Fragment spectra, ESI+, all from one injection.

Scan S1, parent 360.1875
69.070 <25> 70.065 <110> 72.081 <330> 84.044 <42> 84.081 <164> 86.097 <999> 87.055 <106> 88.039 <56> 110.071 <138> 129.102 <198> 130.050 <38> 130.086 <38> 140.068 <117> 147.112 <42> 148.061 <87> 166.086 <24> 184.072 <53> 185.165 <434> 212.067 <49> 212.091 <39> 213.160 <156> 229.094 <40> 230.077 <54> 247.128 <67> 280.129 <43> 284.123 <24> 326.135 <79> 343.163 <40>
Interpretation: [M+H]+ of C14H25N5O6; a weak lead is Asn-Asn-Ile, CCC(C)C(NC(=O)C(CC(N)=O)NC(=O)C(N)CC(N)=O)C(=O)O or something close to it. Likely class: Polypeptides. Confidence 0.51. It comes off at 0.5 min.
Possible structures for C14H25N5O6 [M+H]+ (probability): Asn-Asn-Ile, CCC(C)C(NC(=O)C(CC(N)=O)NC(=O)C(N)CC(N)=O)C(=O)O (21%); Asn-Asn-Leu, CC(C)CC(NC(=O)C(CC(N)=O)NC(=O)C(N)CC(N)=O)C(=O)O (6%); not listed (73%)
Fragment ions: m/z 280.129 C13H18N3O4+ (CH8N2O2 lost); m/z 247.128 C10H19N2O5+; m/z 230.077 C8H12N3O5+; m/z 213.160 C11H21N2O2+; m/z 212.067 C8H10N3O4+; m/z 185.165 C10H21N2O+; m/z 184.072 C7H10N3O3+; m/z 148.061 C5H10NO4+; m/z 147.112 C6H15N2O2+; m/z 129.102 C6H13N2O+; m/z 110.071 C5H8N3+; m/z 88.039 C3H6NO2+; m/z 87.055 C3H7N2O+; m/z 86.097 C5H12N+; m/z 84.081 C5H10N+; m/z 84.044 C4H6NO+; m/z 72.081 C4H10N+; m/z 70.065 C4H8N+

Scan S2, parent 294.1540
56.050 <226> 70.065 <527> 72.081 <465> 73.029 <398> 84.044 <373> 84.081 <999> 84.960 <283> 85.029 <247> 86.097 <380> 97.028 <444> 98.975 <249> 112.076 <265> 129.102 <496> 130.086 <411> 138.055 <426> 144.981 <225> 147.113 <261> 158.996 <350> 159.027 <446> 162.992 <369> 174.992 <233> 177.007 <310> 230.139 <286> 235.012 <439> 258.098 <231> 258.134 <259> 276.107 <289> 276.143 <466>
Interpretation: Ion formula probably C12H24NO7+. Confidence 0.78. It comes off at 0.3 min.
Fragment ions: m/z 276.143 C12H22NO6+ (H2O lost); m/z 258.134 C12H20NO5+ (2 H2O lost); m/z 230.139 C11H20NO4+ (CH2O2 + H2O lost); m/z 138.055 C7H8NO2+; m/z 130.086 C6H12NO2+; m/z 112.076 C6H10NO+; m/z 97.028 C5H5O2+; m/z 86.097 C5H12N+; m/z 85.029 C4H5O2+; m/z 84.081 C5H10N+; m/z 84.044 C4H6NO+; m/z 73.029 C3H5O2+; m/z 72.081 C4H10N+; m/z 70.065 C4H8N+; m/z 56.050 C3H6N+

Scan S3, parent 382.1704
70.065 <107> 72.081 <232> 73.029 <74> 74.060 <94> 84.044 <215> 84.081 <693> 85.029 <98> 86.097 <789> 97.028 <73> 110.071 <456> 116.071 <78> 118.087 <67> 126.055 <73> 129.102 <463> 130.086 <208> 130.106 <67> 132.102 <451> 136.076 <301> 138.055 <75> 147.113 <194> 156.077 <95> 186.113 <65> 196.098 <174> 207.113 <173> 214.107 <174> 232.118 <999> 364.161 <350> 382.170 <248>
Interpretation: Ion C15H28NO10+, likely [M+H]+ of C15H27NO10; structure open. Likely class: Carboxylic acids and derivatives. Confidence 0.85. It comes off at 0.4 min.
Fragment ions: m/z 382.170 C15H28NO10+ (precursor); m/z 364.161 C15H26NO9+ (H2O lost); m/z 232.118 C10H18NO5+; m/z 214.107 C10H16NO4+; m/z 196.098 C10H14NO3+; m/z 186.113 C9H16NO3+; m/z 138.055 C7H8NO2+; m/z 136.076 C8H10NO+; m/z 132.102 C6H14NO2+; m/z 130.086 C6H12NO2+; m/z 126.055 C6H8NO2+; m/z 118.087 C5H12NO2+; m/z 116.071 C5H10NO2+; m/z 97.028 C5H5O2+; m/z 86.097 C5H12N+; m/z 85.029 C4H5O2+; m/z 84.081 C5H10N+; m/z 84.044 C4H6NO+; m/z 74.060 C3H8NO+; m/z 73.029 C3H5O2+; m/z 72.081 C4H10N+; m/z 70.065 C4H8N+

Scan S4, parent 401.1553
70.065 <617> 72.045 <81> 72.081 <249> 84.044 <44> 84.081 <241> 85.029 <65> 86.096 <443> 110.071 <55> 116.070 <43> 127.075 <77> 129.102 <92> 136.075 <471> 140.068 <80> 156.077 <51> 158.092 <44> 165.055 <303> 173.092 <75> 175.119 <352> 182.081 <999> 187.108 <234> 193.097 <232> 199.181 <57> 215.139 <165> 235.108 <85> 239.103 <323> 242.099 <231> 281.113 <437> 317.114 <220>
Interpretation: Ion C17H25N2O9+, likely [M+H]+ of C17H24N2O9; structure open. Confidence 0.89. It comes off at 0.5 min.
Fragment ions: m/z 317.114 C16H17N2O5+ (CH8O4 lost); m/z 281.113 C13H17N2O5+; m/z 239.103 C11H15N2O4+; m/z 235.108 C12H15N2O3+; m/z 215.139 C10H19N2O3+; m/z 193.097 C10H13N2O2+; m/z 187.108 C8H15N2O3+; m/z 182.081 C9H12NO3+; m/z 173.092 C7H13N2O3+; m/z 165.055 C9H9O3+; m/z 136.075 C8H10NO+; m/z 129.102 C6H13N2O+; m/z 127.075 C7H11O2+; m/z 116.070 C5H10NO2+; m/z 86.096 C5H12N+; m/z 85.029 C4H5O2+; m/z 84.081 C5H10N+; m/z 84.044 C4H6NO+; m/z 72.081 C4H10N+; m/z 72.045 C3H6NO+; m/z 70.065 C4H8N+

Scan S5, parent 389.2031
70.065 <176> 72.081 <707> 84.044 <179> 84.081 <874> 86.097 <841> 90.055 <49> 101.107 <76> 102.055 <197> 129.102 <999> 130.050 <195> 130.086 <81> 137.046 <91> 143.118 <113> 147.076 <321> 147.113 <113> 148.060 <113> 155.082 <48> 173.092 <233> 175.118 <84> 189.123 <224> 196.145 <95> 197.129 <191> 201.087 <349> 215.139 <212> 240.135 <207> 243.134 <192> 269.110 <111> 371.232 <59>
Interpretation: Ion formula probably C16H29N4O7+. Another ion of the same compound would help confirm this. Confidence 0.73. It comes off at 0.4 min.
Fragment ions: m/z 269.110 C7H17N4O7+; m/z 243.134 C11H19N2O4+; m/z 240.135 C11H18N3O3+; m/z 215.139 C10H19N2O3+; m/z 201.087 C8H13N2O4+; m/z 197.129 C10H17N2O2+; m/z 196.145 C10H18N3O+; m/z 189.123 C8H17N2O3+; m/z 175.118 C6H15N4O2+; m/z 173.092 C7H13N2O3+; m/z 155.082 C7H11N2O2+; m/z 148.060 C5H10NO4+; m/z 147.113 C6H15N2O2+; m/z 147.076 C5H11N2O3+; m/z 143.118 C7H15N2O+; m/z 137.046 C5H5N4O+; m/z 130.086 C6H12NO2+; m/z 130.050 C5H8NO3+; m/z 129.102 C6H13N2O+; m/z 102.055 C4H8NO2+; m/z 101.107 C5H13N2+; m/z 90.055 C3H8NO2+; m/z 86.097 C5H12N+; m/z 84.081 C5H10N+; m/z 84.044 C4H6NO+; m/z 72.081 C4H10N+; m/z 70.065 C4H8N+

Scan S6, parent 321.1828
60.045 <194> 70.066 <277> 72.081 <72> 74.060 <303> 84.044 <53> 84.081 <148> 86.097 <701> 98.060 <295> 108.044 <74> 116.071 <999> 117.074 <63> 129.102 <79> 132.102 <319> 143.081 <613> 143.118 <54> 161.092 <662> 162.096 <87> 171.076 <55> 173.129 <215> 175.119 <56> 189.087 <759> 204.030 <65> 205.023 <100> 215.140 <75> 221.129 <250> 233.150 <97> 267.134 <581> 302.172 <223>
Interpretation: The ion at 161.092 would be the monomer if this is a proton-bound dimer. Low-mass fragments fit 161.092 C6H13N2O3+, 143.118 C7H15N2O+, 143.081 C6H11N2O2+, 116.071 C5H10NO2+, 86.097 C5H12N+, 84.081 C5H10N+, 84.044 C4H6NO+, 74.060 C3H8NO+, 72.081 C4H10N+, 70.066 C4H8N+, 60.045 C2H6NO+. No confident formula. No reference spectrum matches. It comes off at 0.7 min.

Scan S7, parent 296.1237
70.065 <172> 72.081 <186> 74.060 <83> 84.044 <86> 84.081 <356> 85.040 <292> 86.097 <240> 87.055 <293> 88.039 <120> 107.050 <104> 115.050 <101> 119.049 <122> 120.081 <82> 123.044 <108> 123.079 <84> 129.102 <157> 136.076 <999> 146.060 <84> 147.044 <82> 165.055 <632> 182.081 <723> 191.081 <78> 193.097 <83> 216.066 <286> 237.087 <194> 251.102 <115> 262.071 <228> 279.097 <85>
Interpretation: [M+H]+ of C13H17N3O5; probably Asparaginyl-Tyrosine, NC(=O)CC(N)C(=O)NC(Cc1ccc(O)cc1)C(=O)O or a near isomer. Likely class: Carboxylic acids and derivatives. Confidence 0.72. It comes off at 0.5 min.
Possible structures for C13H17N3O5 [M+H]+ (probability): Asparaginyl-Tyrosine, NC(=O)CC(N)C(=O)NC(Cc1ccc(O)cc1)C(=O)O (72%); not listed (28%)
Fragment ions: m/z 279.097 C13H15N2O5+ (NH3 lost); m/z 251.102 C12H15N2O4+ (CH3NO lost); m/z 237.087 C11H13N2O4+ (C2H5NO lost); m/z 216.066 C12H10NO3+ (CH8N2O2 lost); m/z 193.097 C10H13N2O2+; m/z 191.081 C10H11N2O2+; m/z 182.081 C9H12NO3+; m/z 165.055 C9H9O3+; m/z 147.044 C9H7O2+; m/z 146.060 C9H8NO+; m/z 136.076 C8H10NO+; m/z 129.102 C6H13N2O+; m/z 123.044 C7H7O2+; m/z 120.081 C8H10N+; m/z 119.049 C8H7O+; m/z 115.050 C4H7N2O2+; m/z 107.050 C7H7O+; m/z 88.039 C3H6NO2+; m/z 87.055 C3H7N2O+; m/z 86.097 C5H12N+; m/z 85.040 C3H5N2O+; m/z 84.081 C5H10N+; m/z 84.044 C4H6NO+; m/z 74.060 C3H8NO+; m/z 72.081 C4H10N+; m/z 70.065 C4H8N+

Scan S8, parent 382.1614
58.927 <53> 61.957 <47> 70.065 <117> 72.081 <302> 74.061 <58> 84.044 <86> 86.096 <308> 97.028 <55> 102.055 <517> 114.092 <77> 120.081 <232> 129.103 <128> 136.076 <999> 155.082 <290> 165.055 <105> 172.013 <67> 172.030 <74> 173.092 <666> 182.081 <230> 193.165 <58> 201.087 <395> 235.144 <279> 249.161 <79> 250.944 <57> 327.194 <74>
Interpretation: [M+H]+ of C17H23N3O7; a weak lead is Ala-Glu-Tyr, CC(N)C(=O)NC(CCC(=O)O)C(=O)NC(Cc1ccc(O)cc1)C(=O)O or something close to it. Confidence 0.51. It comes off at 0.6 min.
Possible structures for C17H23N3O7 [M+H]+ (probability): Ala-Glu-Tyr, CC(N)C(=O)NC(CCC(=O)O)C(=O)NC(Cc1ccc(O)cc1)C(=O)O (11%); not listed (89%)
Fragment ions: m/z 249.161 C14H21N2O2+; m/z 235.144 C13H19N2O2+; m/z 201.087 C8H13N2O4+; m/z 182.081 C9H12NO3+; m/z 173.092 C7H13N2O3+; m/z 165.055 C9H9O3+; m/z 155.082 C7H11N2O2+; m/z 136.076 C8H10NO+; m/z 129.103 C6H13N2O+; m/z 120.081 C8H10N+; m/z 114.092 C6H12NO+; m/z 102.055 C4H8NO2+; m/z 97.028 C5H5O2+; m/z 86.096 C5H12N+; m/z 84.044 C4H6NO+; m/z 74.061 C3H8NO+; m/z 72.081 C4H10N+; m/z 70.065 C4H8N+

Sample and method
Sample origin: Rattus norvegicus
Acquired on: maXis
Sample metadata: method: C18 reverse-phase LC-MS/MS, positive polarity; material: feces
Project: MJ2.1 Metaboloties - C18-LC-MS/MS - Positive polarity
